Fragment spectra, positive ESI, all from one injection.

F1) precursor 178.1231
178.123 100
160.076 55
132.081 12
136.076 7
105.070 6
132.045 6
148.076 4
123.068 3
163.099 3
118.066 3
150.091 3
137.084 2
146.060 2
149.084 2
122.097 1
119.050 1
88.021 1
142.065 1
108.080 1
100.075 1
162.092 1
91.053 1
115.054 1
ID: Composition C11H16NO+; not identified further. It comes off at 4.0 min.

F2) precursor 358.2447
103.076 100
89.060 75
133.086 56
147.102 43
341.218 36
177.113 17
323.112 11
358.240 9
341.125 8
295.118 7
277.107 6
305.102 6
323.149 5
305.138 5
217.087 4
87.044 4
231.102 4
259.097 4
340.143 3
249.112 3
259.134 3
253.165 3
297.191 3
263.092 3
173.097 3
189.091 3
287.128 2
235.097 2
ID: Tentatively COCCOCCOCCOCCOCCOCCOCCO or a related isomer (C15H32O8, [M+NH4]+). Likely class: Organooxygen compounds. It comes off at 4.0 min.
Candidates for C15H32O8 [M+NH4]+, with the chance of each: 0.40 COCCOCCOCCOCCOCCOCCOCCO; 0.60 none of these
Peak formulas, by exact mass: 89.060: C4H9O2+; 103.076: C5H11O2+; 133.086: C6H13O3+; 147.102: C7H15O3+; 177.113: C8H17O4+; 341.218: C15H33O8+

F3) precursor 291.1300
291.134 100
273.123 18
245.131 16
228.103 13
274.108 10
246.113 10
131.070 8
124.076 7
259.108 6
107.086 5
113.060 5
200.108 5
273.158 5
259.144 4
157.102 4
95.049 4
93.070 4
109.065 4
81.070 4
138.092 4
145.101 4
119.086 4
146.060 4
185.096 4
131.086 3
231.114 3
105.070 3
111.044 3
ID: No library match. No formula scored well. Small ions: 138.092 C8H12NO+, 131.086 C10H11+, 131.070 C6H11O3+, 124.076 C7H10NO+, 119.086 C9H11+, 113.060 C6H9O2+, 111.044 C6H7O2+, 109.065 C7H9O+, 107.086 C8H11+, 105.070 C8H9+, 95.049 C6H7O+, 93.070 C7H9+, 81.070 C6H9+. It comes off at 4.0 min.

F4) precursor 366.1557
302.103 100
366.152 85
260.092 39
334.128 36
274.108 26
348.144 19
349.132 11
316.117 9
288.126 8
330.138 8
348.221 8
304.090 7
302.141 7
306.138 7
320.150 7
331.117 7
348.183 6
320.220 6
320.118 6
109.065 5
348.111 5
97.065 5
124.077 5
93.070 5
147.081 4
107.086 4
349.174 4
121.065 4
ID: Likely formula C18H23NO7 ([M+H]+, ion C18H24NO7+). It comes off at 4.0 min.
Peak formulas, by exact mass: 93.070: C7H9+; 97.065: C6H9O+; 107.086: C8H11+; 109.065: C7H9O+; 121.065: C8H9O+; 124.077: C7H10NO+; 147.081: C10H11O+; 260.092: C14H14NO4+; 274.108: C15H16NO4+; 302.103: C16H16NO5+; 320.150: C17H22NO5+; 331.117: C18H19O6+; 334.128: C17H20NO6+; 348.144: C18H22NO6+; 366.152: C18H24NO7+ (precursor)

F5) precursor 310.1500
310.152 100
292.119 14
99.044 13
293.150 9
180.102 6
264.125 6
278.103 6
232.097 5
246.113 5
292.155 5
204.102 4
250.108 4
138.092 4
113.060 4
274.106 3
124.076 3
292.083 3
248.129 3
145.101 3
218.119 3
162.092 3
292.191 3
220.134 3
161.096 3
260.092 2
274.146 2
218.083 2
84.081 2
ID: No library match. No formula scored well. Small ions: 113.060 C6H9O2+, 99.044 C5H7O2+, 84.081 C5H10N+. It comes off at 4.0 min.

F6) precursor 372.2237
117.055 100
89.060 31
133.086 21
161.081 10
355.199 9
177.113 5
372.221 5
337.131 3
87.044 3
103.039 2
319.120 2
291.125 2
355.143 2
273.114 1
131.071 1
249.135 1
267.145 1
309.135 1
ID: [M+NH4]+ of C15H30O9, probably COC(=O)COCCOCCOCCOCCOCCOCCO. Likely class: Carboxylic acids and derivatives. It comes off at 4.0 min.
Candidates for C15H30O9 [M+NH4]+, with the chance of each: 0.73 COC(=O)COCCOCCOCCOCCOCCOCCO; 0.05 O=C(O)CCOCCOCCOCCOCCOCCOCCO; 0.22 none of these
Peak formulas, by exact mass: 89.060: C4H9O2+ (*CCOCCO); 117.055: C5H9O3+; 133.086: C6H13O3+ (*CCOCCOCCO); 161.081: C7H13O4+; 177.113: C8H17O4+ (*CCOCCOCCOCCO); 372.221: C15H34NO9+ (precursor)

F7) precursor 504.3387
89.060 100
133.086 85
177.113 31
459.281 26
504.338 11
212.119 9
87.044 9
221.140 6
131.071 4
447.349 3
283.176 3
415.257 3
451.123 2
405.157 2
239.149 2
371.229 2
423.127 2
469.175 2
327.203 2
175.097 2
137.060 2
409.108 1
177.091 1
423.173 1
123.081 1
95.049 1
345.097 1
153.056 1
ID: [M+NH4]+ of C22H46O11; best candidate, uncertain: CCOCCOCCOCCOCCOCCOCCOCCOCCOCCOCCO. Likely class: Organooxygen compounds. It comes off at 4.1 min.
Candidates for C22H46O11 [M+NH4]+, with the chance of each: 0.63 CCOCCOCCOCCOCCOCCOCCOCCOCCOCCOCCO; 0.03 OCCOCCOCCOCCOCCCCOCCOCCOCCOCCOCCO; 0.34 none of these
Peak formulas, by exact mass: 87.044: C4H7O2+; 89.060: C4H9O2+; 133.086: C6H13O3+; 177.113: C8H17O4+; 459.281: C20H43O11+; 504.338: C22H50NO11+ (precursor)

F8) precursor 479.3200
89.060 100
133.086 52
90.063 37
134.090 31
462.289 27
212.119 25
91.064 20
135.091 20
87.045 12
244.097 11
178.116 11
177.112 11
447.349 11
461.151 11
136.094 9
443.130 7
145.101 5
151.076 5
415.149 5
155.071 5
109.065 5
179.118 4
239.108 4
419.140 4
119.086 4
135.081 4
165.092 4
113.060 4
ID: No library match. No formula scored well. Small ions: 133.086 C6H13O3+, 89.060 C4H9O2+, 87.045 C4H7O2+. It comes off at 4.1 min.

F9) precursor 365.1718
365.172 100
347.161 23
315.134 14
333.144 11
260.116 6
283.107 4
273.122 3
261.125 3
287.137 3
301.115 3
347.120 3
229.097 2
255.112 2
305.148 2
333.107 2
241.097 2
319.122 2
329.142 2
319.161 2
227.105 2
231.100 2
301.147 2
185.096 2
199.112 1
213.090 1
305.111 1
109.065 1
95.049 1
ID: Likely formula C18H24N2O6 ([M+H]+, ion C18H25N2O6+). It comes off at 4.1 min.
Peak formulas, by exact mass: 95.049: C6H7O+; 109.065: C7H9O+; 185.096: C13H13O+; 199.112: C14H15O+; 229.097: C13H13N2O2+; 260.116: C14H16N2O3+•; 261.125: C14H17N2O3+; 273.122: C12H19NO6+•; 283.107: C16H15N2O3+; 287.137: C13H21NO6+•; 315.134: C17H19N2O4+; 333.144: C17H21N2O5+; 347.161: C18H23N2O5+; 365.172: C18H25N2O6+ (precursor)

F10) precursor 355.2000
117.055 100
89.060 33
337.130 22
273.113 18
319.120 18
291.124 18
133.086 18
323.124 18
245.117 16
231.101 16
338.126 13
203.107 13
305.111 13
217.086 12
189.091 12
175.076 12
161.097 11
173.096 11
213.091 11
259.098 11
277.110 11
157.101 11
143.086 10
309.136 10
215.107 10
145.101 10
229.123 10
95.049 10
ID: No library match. No formula scored well. Small ions: 157.101 C12H13+, 143.086 C11H11+, 133.086 C6H13O3+, 117.055 C5H9O3+, 95.049 C6H7O+, 89.060 C4H9O2+. It comes off at 4.1 min.

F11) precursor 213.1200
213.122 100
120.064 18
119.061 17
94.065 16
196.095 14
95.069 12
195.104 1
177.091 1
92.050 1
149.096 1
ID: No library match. No formula scored well. It comes off at 4.1 min.

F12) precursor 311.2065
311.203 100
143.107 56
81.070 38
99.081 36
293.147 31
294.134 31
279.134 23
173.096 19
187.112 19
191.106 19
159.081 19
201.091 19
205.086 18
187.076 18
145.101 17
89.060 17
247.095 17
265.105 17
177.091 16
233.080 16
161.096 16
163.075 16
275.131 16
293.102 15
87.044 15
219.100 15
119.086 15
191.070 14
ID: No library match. No formula scored well. Small ions: 99.081 C6H11O+, 89.060 C4H9O2+, 87.044 C4H7O2+, 81.070 C6H9+. It comes off at 4.2 min.

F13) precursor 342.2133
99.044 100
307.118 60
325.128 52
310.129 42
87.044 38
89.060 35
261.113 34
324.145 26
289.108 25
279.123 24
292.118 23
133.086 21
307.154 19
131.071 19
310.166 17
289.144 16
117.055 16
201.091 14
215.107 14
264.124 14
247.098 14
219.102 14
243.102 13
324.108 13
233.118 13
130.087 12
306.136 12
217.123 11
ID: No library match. No formula scored well. Small ions: 133.086 C6H13O3+, 131.071 C6H11O3+, 130.087 C6H12NO2+, 117.055 C5H9O3+, 99.044 C5H7O2+, 89.060 C4H9O2+, 87.044 C4H7O2+. It comes off at 4.2 min.

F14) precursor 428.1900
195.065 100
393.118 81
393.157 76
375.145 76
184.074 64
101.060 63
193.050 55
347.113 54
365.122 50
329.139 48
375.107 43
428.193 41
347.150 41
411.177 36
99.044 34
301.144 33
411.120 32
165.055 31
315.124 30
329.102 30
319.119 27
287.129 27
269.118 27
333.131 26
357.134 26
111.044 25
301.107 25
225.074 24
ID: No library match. No formula scored well. Small ions: 111.044 C6H7O2+, 101.060 C5H9O2+, 99.044 C5H7O2+. It comes off at 4.2 min.

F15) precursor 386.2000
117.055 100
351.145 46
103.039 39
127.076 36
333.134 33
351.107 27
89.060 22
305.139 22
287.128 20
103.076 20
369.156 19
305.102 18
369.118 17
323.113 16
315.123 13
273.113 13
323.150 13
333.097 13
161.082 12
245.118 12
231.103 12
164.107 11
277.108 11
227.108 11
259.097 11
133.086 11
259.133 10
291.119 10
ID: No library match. No formula scored well. Small ions: 164.107 C10H14NO+, 161.082 C7H13O4+, 133.086 C6H13O3+, 127.076 C7H11O2+, 117.055 C5H9O3+, 103.076 C5H11O2+, 103.039 C4H7O3+, 89.060 C4H9O2+. It comes off at 4.2 min.

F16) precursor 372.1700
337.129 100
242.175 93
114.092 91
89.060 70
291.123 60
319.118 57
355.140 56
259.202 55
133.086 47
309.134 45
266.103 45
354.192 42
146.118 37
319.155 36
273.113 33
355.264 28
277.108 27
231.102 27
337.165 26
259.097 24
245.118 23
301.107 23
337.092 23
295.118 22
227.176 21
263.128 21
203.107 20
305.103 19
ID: Reads as calcium adduct ion (CaC16H30NO6+). This scan alone may not settle the call. It comes off at 4.2 min.

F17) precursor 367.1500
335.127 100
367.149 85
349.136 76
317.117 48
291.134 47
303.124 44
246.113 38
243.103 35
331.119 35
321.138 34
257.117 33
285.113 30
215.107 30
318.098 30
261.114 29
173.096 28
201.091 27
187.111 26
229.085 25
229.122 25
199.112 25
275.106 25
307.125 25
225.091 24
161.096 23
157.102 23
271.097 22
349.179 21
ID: Likely formula C17H22N2O7 ([M+H]+, ion C17H23N2O7+). This scan alone may not settle the call. It comes off at 4.2 min.
Peak formulas, by exact mass: 157.102: C12H13+; 161.096: C11H13O+; 173.096: C12H13O+; 199.112: C14H15O+; 201.091: C13H13O2+; 215.107: C14H15O2+; 225.091: C15H13O2+; 229.085: C14H13O3+; 229.122: C15H17O2+; 243.103: C15H15O3+; 246.113: C14H16NO3+; 257.117: C16H17O3+; 271.097: C16H15O4+; 291.134: C15H19N2O4+; 318.098: C16H16NO6+; 367.149: C17H23N2O7+ (precursor)

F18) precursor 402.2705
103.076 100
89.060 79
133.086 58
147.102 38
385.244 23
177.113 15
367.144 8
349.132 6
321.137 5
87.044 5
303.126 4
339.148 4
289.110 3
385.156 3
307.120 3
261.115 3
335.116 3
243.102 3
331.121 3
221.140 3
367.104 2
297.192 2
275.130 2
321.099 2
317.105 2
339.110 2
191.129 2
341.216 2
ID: Tentatively COCCOCCOCCOCCOCCOCCOCCOCCO or a related isomer (C17H36O9, [M+NH4]+). It comes off at 4.2 min.
Candidates for C17H36O9 [M+NH4]+, with the chance of each: 0.35 COCCOCCOCCOCCOCCOCCOCCOCCO; 0.65 none of these
Peak formulas, by exact mass: 87.044: C4H7O2+; 89.060: C4H9O2+; 103.076: C5H11O2+; 133.086: C6H13O3+; 147.102: C7H15O3+; 177.113: C8H17O4+; 385.244: C17H37O9+

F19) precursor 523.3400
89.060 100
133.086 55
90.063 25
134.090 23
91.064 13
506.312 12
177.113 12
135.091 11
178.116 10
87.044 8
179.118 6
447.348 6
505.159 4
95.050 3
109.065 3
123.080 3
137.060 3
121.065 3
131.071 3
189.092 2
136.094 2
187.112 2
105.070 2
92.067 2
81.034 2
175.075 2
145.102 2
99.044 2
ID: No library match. Candidate ion formulas, none certain: C28H47N2O7+ 0.15. Precursor loses NH3 to 506.312. Small ions: 133.086 C6H13O3+, 89.060 C4H9O2+, 87.044 C4H7O2+. It comes off at 4.3 min.

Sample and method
Source given for the study: environmental samples
Instrument: Q Exactive
Preparation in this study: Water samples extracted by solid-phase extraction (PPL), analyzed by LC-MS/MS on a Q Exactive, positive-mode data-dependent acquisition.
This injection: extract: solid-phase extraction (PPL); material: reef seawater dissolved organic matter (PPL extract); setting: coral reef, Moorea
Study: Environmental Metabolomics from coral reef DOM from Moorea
